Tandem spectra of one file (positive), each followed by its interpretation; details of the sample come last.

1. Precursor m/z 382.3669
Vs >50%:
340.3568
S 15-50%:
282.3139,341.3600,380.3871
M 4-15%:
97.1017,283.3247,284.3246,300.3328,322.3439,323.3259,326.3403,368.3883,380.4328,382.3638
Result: Neutral losses: C2H2O to 340.3568. The ion is C24H48NO2+. This scan alone may not settle the call. Retention time: 561 s.

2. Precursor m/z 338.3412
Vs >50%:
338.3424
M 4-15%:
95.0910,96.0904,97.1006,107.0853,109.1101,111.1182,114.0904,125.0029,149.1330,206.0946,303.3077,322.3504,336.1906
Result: Tentative composition C22H44NO+. Retention time: 557 s.

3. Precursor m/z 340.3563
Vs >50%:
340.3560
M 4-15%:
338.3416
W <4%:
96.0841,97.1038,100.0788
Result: The ion is C22H46NO+. Retention time: 550 s.

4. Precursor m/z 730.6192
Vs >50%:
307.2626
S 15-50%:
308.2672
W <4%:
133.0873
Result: Tentative composition C42H84NO8+. Retention time: 590 s.
Ranked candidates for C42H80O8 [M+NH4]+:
- CCCCCC=CCC=CCCCCCCCC(=O)OCCOCCOCCOCCOCCOCCOCCCCCCCCCCCC (in silico), p=0.21
- other, p=0.79

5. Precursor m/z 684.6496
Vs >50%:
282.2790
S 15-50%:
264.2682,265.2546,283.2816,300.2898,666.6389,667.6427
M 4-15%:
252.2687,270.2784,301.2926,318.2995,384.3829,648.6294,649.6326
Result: Neutral losses: H2O to 666.6389, 2 H2O to 648.6294. A weak lead: Cer 42:0;O4, C42H85NO5, [M+H]+. Retention time: 547 s.

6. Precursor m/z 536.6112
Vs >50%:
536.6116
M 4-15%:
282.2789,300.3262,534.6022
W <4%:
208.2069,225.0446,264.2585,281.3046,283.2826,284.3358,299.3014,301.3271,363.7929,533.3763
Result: Tentative composition C37H78N+. Retention time: 595 s.

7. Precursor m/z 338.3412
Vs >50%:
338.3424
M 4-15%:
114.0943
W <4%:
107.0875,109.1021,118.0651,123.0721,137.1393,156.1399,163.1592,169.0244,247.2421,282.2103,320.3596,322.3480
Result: Tentative composition C22H44NO+. This scan alone may not settle the call. Retention time: 553 s.

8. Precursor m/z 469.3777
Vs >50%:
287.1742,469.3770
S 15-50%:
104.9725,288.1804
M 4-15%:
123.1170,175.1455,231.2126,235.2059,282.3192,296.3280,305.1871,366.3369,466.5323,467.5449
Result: [M+Na]+ of C26H55O3P; a weak lead is ditridecyl hydrogen phosphite, CCCCCCCCCCCCCOP(O)OCCCCCCCCCCCCC or something close to it. Retention time: 571 s.
Ranked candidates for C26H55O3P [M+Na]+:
- ditridecyl hydrogen phosphite, CCCCCCCCCCCCCOP(O)OCCCCCCCCCCCCC, p=0.68
- other, p=0.32

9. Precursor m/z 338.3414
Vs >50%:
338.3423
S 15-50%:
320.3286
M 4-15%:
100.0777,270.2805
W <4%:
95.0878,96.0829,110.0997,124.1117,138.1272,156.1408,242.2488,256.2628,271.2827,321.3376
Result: Neutral losses: C5H8 to 270.2805. The ion is C22H44NO+. This scan alone may not settle the call. Retention time: 542 s.

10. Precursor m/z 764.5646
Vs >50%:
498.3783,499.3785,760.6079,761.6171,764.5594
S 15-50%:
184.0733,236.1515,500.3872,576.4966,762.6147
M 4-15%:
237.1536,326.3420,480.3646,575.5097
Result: The ion is C42H79NNaO9+. This scan alone may not settle the call. Retention time: 542 s.

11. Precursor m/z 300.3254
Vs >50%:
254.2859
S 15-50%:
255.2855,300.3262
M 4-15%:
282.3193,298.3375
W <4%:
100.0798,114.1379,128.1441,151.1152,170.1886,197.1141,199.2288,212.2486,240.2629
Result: Formula candidates: C19H42NO+ 0.29. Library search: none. Retention time: 564 s.

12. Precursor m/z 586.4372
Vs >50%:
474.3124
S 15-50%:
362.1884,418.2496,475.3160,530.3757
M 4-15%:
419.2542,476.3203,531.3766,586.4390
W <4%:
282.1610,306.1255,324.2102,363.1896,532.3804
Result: Neutral losses: C4H8 to 530.3757. C36H61NO3P+; most likely C36H60NO3P as [M+H]+. No structure assigned. Likely class: Benzene and substituted derivatives. Retention time: 581 s.
Ranked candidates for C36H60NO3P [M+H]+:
- CCCCN(CCCC)P(=O)(Oc1ccc(C(C)(C)C)cc1C(C)(C)C)Oc1ccc(C(C)(C)C)cc1C(C)(C)C (in silico), p=0.11
- CC(C)(C)c1cc(C(C)(C)C)c(OP(N)(=O)Oc2c(C(C)(C)C)cc(C(C)(C)C)cc2C(C)(C)C)c(C(C)(C)C)c1 (in silico), p=0.03
- other, p=0.86

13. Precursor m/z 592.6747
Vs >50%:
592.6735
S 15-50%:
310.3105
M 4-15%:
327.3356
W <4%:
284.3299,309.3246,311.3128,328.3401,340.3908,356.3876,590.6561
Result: Tentative composition C41H86N+. Retention time: 564 s.

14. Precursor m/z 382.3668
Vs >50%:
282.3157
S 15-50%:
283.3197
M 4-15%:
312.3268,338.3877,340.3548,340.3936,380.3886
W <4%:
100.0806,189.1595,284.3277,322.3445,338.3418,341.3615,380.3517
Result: The ion is C24H48NO2+. This scan alone may not settle the call. Retention time: 572 s.

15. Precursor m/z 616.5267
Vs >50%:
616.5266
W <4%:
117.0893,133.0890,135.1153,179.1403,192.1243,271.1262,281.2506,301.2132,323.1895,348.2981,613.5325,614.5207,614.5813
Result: Tentative composition C37H71NNaO4+. This ion alone may not settle the call. Retention time: 595 s.

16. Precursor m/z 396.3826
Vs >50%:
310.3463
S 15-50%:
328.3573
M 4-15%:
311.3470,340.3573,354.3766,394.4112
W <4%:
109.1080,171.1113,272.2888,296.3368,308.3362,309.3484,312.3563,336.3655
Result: Tentative composition C25H50NO2+. This scan alone may not settle the call. Retention time: 579 s.

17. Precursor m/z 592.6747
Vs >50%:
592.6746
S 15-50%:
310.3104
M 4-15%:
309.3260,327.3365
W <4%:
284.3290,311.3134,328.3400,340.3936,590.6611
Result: Tentative composition C41H86N+. Retention time: 565 s.

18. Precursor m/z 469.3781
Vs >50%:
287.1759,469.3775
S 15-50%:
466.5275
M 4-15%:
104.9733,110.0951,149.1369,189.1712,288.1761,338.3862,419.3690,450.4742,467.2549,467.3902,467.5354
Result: Formula candidates: C30H49N2O2+ 0.11. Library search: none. Retention time: 569 s.

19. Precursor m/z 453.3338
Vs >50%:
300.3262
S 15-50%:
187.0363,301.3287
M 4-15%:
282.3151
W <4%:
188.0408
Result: Tentative composition C28H46NaO3+. This scan alone may not settle the call. Some main peaks are unassigned, so the spectrum may be mixed. Retention time: 553 s.

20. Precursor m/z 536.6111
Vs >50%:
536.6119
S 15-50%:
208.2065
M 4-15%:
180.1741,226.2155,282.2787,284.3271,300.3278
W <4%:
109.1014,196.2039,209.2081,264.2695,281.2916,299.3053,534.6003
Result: Tentative composition C37H78N+. Retention time: 594 s.

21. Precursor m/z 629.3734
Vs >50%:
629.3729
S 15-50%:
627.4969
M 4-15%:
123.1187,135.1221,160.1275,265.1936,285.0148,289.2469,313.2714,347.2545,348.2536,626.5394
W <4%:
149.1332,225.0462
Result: Tentative composition C38H55NaO4P+. This ion alone may not settle the call. Retention time: 574 s.

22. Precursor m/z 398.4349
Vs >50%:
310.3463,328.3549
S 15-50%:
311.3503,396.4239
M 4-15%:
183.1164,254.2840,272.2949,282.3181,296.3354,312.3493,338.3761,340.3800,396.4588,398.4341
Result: The ion is C26H56NO+. This scan alone may not settle the call. Retention time: 567 s.

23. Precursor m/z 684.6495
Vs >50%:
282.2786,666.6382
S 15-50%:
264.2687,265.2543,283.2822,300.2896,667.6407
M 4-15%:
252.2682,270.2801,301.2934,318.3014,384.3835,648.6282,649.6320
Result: Neutral losses: H2O to 666.6382, 2 H2O to 648.6282. A weak lead: Cer 42:0;O4, C42H85NO5, [M+H]+. Retention time: 549 s.

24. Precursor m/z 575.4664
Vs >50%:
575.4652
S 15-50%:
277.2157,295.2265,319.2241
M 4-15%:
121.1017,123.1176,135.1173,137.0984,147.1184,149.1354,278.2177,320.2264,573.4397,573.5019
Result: Tentative composition C36H63O5+. This scan alone may not settle the call. Retention time: 545 s.

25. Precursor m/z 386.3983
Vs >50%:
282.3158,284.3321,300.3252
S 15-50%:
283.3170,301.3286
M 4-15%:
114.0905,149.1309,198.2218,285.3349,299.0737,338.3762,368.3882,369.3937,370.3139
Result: Neutral losses: H2O to 368.3882. Tentative composition C24H52NO2+. Retention time: 564 s.

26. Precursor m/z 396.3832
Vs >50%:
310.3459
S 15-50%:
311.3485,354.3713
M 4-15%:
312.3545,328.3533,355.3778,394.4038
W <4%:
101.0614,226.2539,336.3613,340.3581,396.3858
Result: Neutral losses: C2H2O to 354.3713. Tentative composition C25H50NO2+. This scan alone may not settle the call. Retention time: 580 s.

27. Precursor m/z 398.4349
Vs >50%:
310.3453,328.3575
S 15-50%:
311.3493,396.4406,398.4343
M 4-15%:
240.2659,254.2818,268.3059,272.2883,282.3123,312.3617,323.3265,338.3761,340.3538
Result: Tentative composition C26H56NO+. Retention time: 568 s.

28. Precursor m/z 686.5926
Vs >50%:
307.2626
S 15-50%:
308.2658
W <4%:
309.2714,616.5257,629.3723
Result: Tentative composition C40H80NO7+. Retention time: 593 s.
Ranked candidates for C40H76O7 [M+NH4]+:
- CCCCCC=CCC=CCCCCCCCC(=O)OCCOCCOCCOCCOCCOCCCCCCCCCCCC (in silico), p=0.19
- other, p=0.81

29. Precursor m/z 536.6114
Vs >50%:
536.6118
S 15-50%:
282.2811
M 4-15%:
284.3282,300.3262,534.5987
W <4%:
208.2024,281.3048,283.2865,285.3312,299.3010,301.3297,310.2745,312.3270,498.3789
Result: Tentative composition C37H78N+. Retention time: 600 s.

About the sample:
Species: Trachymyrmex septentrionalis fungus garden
Instrument: maXis
Study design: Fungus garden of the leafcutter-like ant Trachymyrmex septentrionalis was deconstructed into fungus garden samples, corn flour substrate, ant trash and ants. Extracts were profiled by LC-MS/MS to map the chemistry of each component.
Extract: dichloromethane:methanol 2:1
Material: ant trash material
Method: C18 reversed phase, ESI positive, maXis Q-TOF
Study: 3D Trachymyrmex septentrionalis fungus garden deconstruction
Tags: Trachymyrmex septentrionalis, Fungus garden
